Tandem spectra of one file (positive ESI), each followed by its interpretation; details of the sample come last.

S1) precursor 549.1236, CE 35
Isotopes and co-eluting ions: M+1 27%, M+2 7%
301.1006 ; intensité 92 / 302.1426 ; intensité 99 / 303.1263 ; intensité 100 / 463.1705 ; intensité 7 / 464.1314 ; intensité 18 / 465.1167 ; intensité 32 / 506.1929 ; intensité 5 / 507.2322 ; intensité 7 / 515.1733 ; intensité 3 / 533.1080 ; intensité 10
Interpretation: Ion formula probably C25H25O14+. This scan alone may not settle the call. Some main peaks are unassigned, so the spectrum may be mixed. RT 51.2 min.

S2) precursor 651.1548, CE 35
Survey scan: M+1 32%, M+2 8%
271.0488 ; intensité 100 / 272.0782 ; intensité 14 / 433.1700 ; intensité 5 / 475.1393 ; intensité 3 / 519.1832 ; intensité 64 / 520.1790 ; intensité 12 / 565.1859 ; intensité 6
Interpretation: The ion is C29H31O17+. This scan alone may not settle the call. Some main peaks are unassigned, so the spectrum may be mixed. RT 52.3 min.

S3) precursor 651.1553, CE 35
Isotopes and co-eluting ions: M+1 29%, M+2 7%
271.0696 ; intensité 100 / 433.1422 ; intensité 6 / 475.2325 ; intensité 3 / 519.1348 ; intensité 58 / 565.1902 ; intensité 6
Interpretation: The ion is C29H31O17+. This scan alone may not settle the call. Some main peaks are unassigned, so the spectrum may be mixed. RT 51.5 min.

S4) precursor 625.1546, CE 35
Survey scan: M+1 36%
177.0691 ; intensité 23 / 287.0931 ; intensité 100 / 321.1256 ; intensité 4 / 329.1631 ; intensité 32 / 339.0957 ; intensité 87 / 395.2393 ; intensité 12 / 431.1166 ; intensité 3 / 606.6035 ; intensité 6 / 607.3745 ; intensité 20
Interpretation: Ion formula probably C31H29O14+. This scan alone may not settle the call. Some main peaks are unassigned, so the spectrum may be mixed. RT 54.3 min.

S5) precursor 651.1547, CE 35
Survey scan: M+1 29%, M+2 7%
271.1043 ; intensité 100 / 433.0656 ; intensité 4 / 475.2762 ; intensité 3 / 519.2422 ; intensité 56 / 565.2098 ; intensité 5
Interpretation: The ion is C29H31O17+. This scan alone may not settle the call. RT 54.2 min.

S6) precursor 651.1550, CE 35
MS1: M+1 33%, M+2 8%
271.0760 ; intensité 100 "C19H11O2+" / 433.1616 ; intensité 6 / 519.2366 ; intensité 58 / 565.2130 ; intensité 5
Interpretation: The ion is C29H31O17+. This scan alone may not settle the call. Estimated probability 0.98. RT 52.5 min.

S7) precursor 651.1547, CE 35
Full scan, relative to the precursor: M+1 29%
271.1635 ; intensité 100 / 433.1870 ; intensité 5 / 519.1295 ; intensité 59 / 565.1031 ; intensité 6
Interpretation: The ion is C29H31O17+. This scan alone may not settle the call. Some main peaks are unassigned, so the spectrum may be mixed. RT 54.3 min.

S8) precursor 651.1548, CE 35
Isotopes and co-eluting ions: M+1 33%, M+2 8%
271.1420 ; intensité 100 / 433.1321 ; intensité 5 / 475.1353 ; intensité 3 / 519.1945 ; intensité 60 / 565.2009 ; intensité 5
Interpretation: The ion is C29H31O17+. This scan alone may not settle the call. Some main peaks are unassigned, so the spectrum may be mixed. RT 52.6 min.

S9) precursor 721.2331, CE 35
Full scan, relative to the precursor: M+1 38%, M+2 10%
271.0657 ; intensité 100 "C8H15O10+" / 433.0952 ; intensité 46 / 559.3053 ; intensité 10
Interpretation: Ion formula probably C34H41O17+. Estimated probability 0.54. RT 51.9 min.

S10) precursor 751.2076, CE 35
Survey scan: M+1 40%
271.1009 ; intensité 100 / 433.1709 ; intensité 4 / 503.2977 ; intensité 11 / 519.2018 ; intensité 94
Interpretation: Tentative formulas, best first: C26H45N2O19P2+ (95% of fragment height). RT 52.1 min.

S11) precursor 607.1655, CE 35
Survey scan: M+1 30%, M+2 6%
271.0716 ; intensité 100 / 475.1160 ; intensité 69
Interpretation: Ion formula probably C28H31O15+. This scan alone may not settle the call. Some main peaks are unassigned, so the spectrum may be mixed. RT 51.6 min.

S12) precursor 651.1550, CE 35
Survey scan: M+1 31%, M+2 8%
271.0593 ; intensité 100 "C15H11O5+" / 272.0559 ; intensité 11 / 433.1115 ; intensité 4 / 519.1208 ; intensité 58 / 520.2236 ; intensité 14 / 565.1168 ; intensité 5 "C25H25O15+ loss of C4H6O2"
Interpretation: Ion formula probably C29H31O17+. The call may need more than this one scan. Estimated probability 0.84. RT 52.2 min.

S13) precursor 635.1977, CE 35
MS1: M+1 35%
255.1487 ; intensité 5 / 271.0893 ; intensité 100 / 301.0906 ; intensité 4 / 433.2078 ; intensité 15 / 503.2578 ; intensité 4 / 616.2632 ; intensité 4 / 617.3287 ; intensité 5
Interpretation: Tentative formulas, best first: C31H31N4O11+ (70% of fragment height). RT 54.1 min.

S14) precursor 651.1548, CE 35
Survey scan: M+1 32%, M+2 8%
271.0956 ; intensité 100 "C16H15O4+" / 433.1870 ; intensité 5 / 519.1465 ; intensité 60 / 565.1701 ; intensité 6
Interpretation: The ion is C29H31O17+. This scan alone may not settle the call. Estimated probability 0.98. RT 52.7 min.

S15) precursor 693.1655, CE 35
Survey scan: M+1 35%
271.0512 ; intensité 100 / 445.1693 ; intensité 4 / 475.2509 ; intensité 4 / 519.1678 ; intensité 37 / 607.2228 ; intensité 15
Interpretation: No confident match or formula. RT 51.8 min.

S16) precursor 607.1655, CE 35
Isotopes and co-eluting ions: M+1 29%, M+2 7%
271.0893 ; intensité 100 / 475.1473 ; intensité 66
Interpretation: Ion formula probably C28H31O15+. This scan alone may not settle the call. Some main peaks are unassigned, so the spectrum may be mixed. RT 51.8 min.

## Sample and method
Listed for the study as a whole: Petroselinum crispum, blank sample
Acquired on: LTQ-FT (Thermo Fisher Scientific)
Sample: tissue: shoot; organism: Petroselinum crispum; treatment: cultivation shelf grown, 34S labeled; cultivar: Paramount
Project: LC-MS analysis of parsley
